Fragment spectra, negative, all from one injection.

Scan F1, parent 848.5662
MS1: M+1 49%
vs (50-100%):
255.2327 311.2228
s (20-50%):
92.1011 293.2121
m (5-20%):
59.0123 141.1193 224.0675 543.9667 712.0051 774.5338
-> The ion is C44H83NO12P-. Likely class: Glycerophospholipids. Confidence 0.99. It comes off at 167 s. Energy setting: 32.5.
Peaks:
224.0675: C7H15NO5P-
255.2327: C16H31O2-
293.2121: C18H29O3-

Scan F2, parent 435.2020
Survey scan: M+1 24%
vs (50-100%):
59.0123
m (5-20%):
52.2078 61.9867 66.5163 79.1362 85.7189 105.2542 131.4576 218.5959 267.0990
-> The ion is C23H31O8-. This scan alone may not settle the call. Some main peaks are unassigned, so the spectrum may be mixed. It comes off at 163 s. Energy setting: 32.5.

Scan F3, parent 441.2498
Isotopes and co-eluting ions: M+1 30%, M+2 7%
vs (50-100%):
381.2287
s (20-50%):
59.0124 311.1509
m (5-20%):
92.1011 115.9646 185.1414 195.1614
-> The ion is C23H37O8-. This ion alone may not settle the call. It comes off at 170 s. Energy setting: 32.5.

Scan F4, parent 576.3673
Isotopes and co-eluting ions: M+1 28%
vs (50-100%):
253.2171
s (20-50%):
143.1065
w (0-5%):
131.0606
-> Probably PE 24:1, C29H56NO8P, as [M-H]-. Confidence 0.82. It comes off at 167 s. Energy setting: 32.5.
Peaks:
143.1065: C8H15O2-
253.2171: C16H29O2-

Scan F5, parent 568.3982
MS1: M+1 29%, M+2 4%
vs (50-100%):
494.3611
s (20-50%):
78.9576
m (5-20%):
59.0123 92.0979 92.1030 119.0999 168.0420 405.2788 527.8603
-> C28H59NO8P-; most likely C26H56NO6P as [M+CH3COO]-. No structure assigned. Likely class: Glycerophospholipids. Confidence 0.89. It comes off at 162 s. Energy setting: 32.5.
Peaks:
168.0420: C4H11NO4P-
494.3611: C25H53NO6P- loss of C3H6O2

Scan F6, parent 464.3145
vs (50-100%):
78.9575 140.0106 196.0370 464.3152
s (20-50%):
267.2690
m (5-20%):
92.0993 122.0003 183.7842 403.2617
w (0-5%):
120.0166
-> The ion is C23H47NO6P-. Likely class: Glycerophospholipids. Confidence 1.00. It comes off at 163 s. Energy setting: 32.5.
Peaks:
122.0003: C2H5NO3P-
140.0106: C2H7NO4P-
196.0370: C5H11NO5P-
267.2690: C18H35O-
403.2617: C21H40O5P- loss of C2H7NO
464.3152: precursor

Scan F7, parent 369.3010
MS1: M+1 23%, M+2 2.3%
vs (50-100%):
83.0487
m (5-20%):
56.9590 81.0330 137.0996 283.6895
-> C22H41O4-; most likely C22H42O4 as [M-H]-. No structure assigned. Some main peaks are unassigned, so the spectrum may be mixed. It comes off at 169 s. Energy setting: 32.5.

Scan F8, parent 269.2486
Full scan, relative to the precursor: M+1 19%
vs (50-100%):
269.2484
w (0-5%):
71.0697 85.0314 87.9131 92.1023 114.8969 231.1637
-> Best ion formula, uncertain: C17H33O2-. It comes off at 166 s. Energy setting: 32.5.

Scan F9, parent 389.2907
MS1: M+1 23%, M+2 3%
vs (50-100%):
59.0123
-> Best ion formula, uncertain: C21H41O6-. Some main peaks are unassigned, so the spectrum may be mixed. It comes off at 161 s. Energy setting: 32.5.

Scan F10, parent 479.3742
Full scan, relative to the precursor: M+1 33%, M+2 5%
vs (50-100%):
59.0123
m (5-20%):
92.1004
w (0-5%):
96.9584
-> Best ion formula, uncertain: C29H51O5-. This scan alone may not settle the call. Some main peaks are unassigned, so the spectrum may be mixed. It comes off at 166 s. Energy setting: 32.5.

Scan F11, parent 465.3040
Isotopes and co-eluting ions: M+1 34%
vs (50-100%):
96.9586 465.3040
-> Best ion formula, uncertain: C27H45O4S-. It comes off at 162 s. Energy setting: 32.5.

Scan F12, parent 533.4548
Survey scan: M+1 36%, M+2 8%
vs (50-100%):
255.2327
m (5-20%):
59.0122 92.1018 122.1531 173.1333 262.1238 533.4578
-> C32H62NaO4-; most likely C32H64O4 as [M+Na-2H]-. No structure assigned. This ion alone may not settle the call. Confidence 0.72. It comes off at 162 s. Energy setting: 32.5.
Peaks:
173.1333: C13H17-
255.2327: C16H31O2-
533.4578: precursor

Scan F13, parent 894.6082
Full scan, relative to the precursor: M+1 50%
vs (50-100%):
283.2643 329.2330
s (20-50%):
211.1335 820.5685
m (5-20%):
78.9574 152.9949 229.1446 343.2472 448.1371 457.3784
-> Best ion formula, uncertain: C46H89NO13P-. Confidence 0.83. It comes off at 165 s. Energy setting: 32.5.
Peaks:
152.9949: C3H6O5P-
211.1335: C12H19O3-
229.1446: C12H21O4-
329.2330: C18H33O5-
343.2472: C19H35O5-
457.3784: C27H54O3P-
820.5685: C43H83NO11P- loss of C3H6O2

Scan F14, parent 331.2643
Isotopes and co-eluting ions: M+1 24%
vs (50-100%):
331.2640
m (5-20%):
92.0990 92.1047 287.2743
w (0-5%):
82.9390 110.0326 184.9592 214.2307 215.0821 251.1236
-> Best ion formula, uncertain: C22H35O2-. May be an in-source fragment. It comes off at 165 s. Energy setting: 32.5.

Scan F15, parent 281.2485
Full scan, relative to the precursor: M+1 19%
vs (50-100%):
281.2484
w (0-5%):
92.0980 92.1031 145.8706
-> The ion is C18H33O2-. May be an in-source fragment. It comes off at 163 s. Energy setting: 32.5.

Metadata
Organism or sample type: Homo sapiens
MS platform: Thermo Q Exactive Orbitrap
Preparation in this study: 10 million reticulocytes extracted in cold MeOH:MeCN:H2O (5:3:2); UHPLC-MS on Thermo Q Exactive, positive and negative polarity, metabolomics and lipidomics; LipidSearch for lipids.
Material: cultured CD34+-derived reticulocytes
Method: lipidomics, negative mode
Extract: MeOH:MeCN:H2O (5:3:2)
Study: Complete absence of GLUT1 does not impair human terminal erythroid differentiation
